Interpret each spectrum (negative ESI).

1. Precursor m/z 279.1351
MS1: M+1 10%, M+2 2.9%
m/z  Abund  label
279.1356  100  C14H19N2O4- precursor
116.0718  49  C5H10NO2- (C9H9NO2 lost)
107.0506  35  C7H7O- (C7H12N2O3 lost)
173.0926  35  C7H13N2O3- (C7H6O lost)
218.9657  33
What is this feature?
Ion formula probably C14H19N2O4-. Estimated probability 0.54. Retention time: 4.4 min. Collision energy 77.
Chance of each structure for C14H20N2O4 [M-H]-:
  10% CC(C)C(NC(=O)C(N)C(O)c1ccccc1)C(=O)O (in silico)
  90% not listed

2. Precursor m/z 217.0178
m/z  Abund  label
79.9575  100
59.0139  56  C2H3O2- (C6H6O3S lost)
174.9915  16
217.0196  13  C8H9O5S- precursor
71.8759  8
Which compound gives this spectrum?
Ion C8H9O5S-, likely [M-H]- of C8H10O5S; structure open. Estimated probability 0.80. The spectrum may be mixed. Retention time: 4.4 min. Collision energy 77.

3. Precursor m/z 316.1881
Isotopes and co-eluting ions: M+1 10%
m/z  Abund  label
116.0722  100  C5H10NO2-
228.1736  53
171.1505  46  C9H19N2O- (C5H7NO4 lost)
272.1620  41  C12H22N3O4- (C2H4O lost)
143.1176  29
Best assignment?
Tentatively Thr-Val-Val, CC(C)C(NC(=O)C(NC(=O)C(N)C(C)O)C(C)C)C(=O)O or a related isomer (C14H27N3O5, [M-H]-). Class: Polypeptides. Estimated probability 0.57. Retention time: 4.4 min. Collision energy 77.
Chance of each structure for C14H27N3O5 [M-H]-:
  57% Thr-Val-Val, CC(C)C(NC(=O)C(NC(=O)C(N)C(C)O)C(C)C)C(=O)O
  43% not listed

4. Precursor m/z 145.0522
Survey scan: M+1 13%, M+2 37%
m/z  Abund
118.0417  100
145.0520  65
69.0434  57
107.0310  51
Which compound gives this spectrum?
Ion C7H5N4-, likely [M-H]- of C7H6N4; structure open. Retention time: 4.5 min. Collision energy 77.

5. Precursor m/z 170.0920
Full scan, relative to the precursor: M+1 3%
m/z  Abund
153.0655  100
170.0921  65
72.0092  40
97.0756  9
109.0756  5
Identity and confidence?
Precursor loses NH3 to 153.0655. No formula scored well. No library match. Retention time: 4.5 min. Collision energy 77.

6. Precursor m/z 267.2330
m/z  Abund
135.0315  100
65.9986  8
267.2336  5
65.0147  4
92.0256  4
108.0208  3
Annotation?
Ion formula probably C17H31O2-. Much of the strong signal is not assigned to this ion. The spectrum may be mixed. Retention time: 4.5 min. Collision energy 77.

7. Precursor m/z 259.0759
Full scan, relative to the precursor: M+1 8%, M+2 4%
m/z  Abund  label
167.0822  100  C8H11N2O2- (C2H4O2S lost)
215.0865  37  C9H15N2O2S- (CO2 lost)
259.0775  32  C10H15N2O4S- precursor
94.8832  26
82.0298  25  C4H4NO- (C6H11NO3S lost)
99.9101  24
99.9623  23  C3O2S-•
Which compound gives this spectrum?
Tentatively PyroGlu-Met, CSCCC(NC(=O)C1CCC(=O)N1)C(=O)O or a related isomer (C10H16N2O4S, [M-H]-). Class: Carboxylic acids and derivatives. Estimated probability 0.68. Retention time: 4.5 min. Collision energy 77.
Chance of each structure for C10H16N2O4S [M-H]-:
  68% PyroGlu-Met, CSCCC(NC(=O)C1CCC(=O)N1)C(=O)O
  32% not listed

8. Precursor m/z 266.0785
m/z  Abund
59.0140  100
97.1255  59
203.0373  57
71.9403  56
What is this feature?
Ion formula probably C11H12N3O5-. Much of the strong signal is not assigned to this ion. Retention time: 4.5 min. Collision energy 77.

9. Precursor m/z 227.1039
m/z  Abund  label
183.1151  100  C9H15N2O2- (CO2 lost)
114.0564  44  C5H8NO2- (C5H7NO2 lost)
227.1062  30  C10H15N2O4- precursor
183.1509  26
82.0302  23  C4H4NO- (C6H11NO3 lost)
114.0471  20  C9H6-•
82.0665  19  C5H8N- (C5H7NO4 lost)
Best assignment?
Tentatively Pyroglutamylvaline, CC(C)C(NC(=O)C1CCC(=O)N1)C(=O)O or a related isomer (C10H16N2O4, [M-H]-). Class: Carboxylic acids and derivatives. Estimated probability 0.52. The spectrum may be mixed. Retention time: 4.5 min. Collision energy 77.
Chance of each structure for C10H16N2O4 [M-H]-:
  18% Pyroglutamylvaline, CC(C)C(NC(=O)C1CCC(=O)N1)C(=O)O
  4% 2-[(5-oxopyrrolidine-2-carbonyl)amino]pentanoic acid, CCCC(NC(=O)C1CCC(=O)N1)C(=O)O
  78% not listed

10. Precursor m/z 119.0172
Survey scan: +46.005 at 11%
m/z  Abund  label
119.0171  100  C4H7O2S- precursor
76.9702  60  CHO2S- (C3H6 lost)
101.0068  13  C4H5OS- (H2O lost)
60.9753  9  CHOS- (C3H6O lost)
59.9677  6
What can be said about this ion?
Ion formula probably C4H7O2S-. Class: Sulfonyls. Estimated probability 0.51. Retention time: 4.5 min. Collision energy 77.

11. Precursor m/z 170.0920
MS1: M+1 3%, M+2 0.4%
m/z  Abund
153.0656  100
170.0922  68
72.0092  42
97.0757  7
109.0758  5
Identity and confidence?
Precursor loses NH3 to 153.0656. No formula scored well. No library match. Retention time: 4.5 min. Collision energy 77.

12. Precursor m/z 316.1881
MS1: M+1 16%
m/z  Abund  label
116.0721  100  C5H10NO2-
228.1727  44  C11H22N3O2- (C3H4O3 lost)
171.1504  36  C9H19N2O- (C5H7NO4 lost)
272.1631  34
316.1863  32  C14H26N3O5- precursor
99.0287  22
Best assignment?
Tentatively Thr-Val-Val, CC(C)C(NC(=O)C(NC(=O)C(N)C(C)O)C(C)C)C(=O)O or a related isomer (C14H27N3O5, [M-H]-). Estimated probability 0.57. Retention time: 4.5 min. Collision energy 77.
Chance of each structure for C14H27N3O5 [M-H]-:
  57% Thr-Val-Val, CC(C)C(NC(=O)C(NC(=O)C(N)C(C)O)C(C)C)C(=O)O
  43% not listed

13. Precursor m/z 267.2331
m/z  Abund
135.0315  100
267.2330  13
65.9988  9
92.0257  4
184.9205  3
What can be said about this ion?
Ion formula probably C17H31O2-. Much of the strong signal is not assigned to this ion. The spectrum may be mixed. Retention time: 4.5 min. Collision energy 77.

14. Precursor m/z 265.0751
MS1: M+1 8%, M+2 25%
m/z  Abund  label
59.0139  100  C2H3O2-
96.9603  18  HO4S- (C10H16O2 lost)
130.0633  8
Best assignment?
Ion formula probably C10H17O6S-. Estimated probability 0.62. Retention time: 4.5 min. Collision energy 77.

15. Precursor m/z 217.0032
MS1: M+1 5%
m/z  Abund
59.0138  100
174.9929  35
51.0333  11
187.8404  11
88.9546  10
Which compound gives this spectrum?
Precursor loses C2H2O to 174.9929. Ranked ion formulas (unconfirmed): C4H11O6P2-, score 0.15. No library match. Retention time: 4.5 min. Collision energy 77.

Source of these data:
Organism or sample type: Escherichia coli
Instrument: Thermo Orbitrap Exploris 240
Strain: clinical isolate
Dose: 4x MIC
Material: bacterial cell pellet
Time: 4 h
Study: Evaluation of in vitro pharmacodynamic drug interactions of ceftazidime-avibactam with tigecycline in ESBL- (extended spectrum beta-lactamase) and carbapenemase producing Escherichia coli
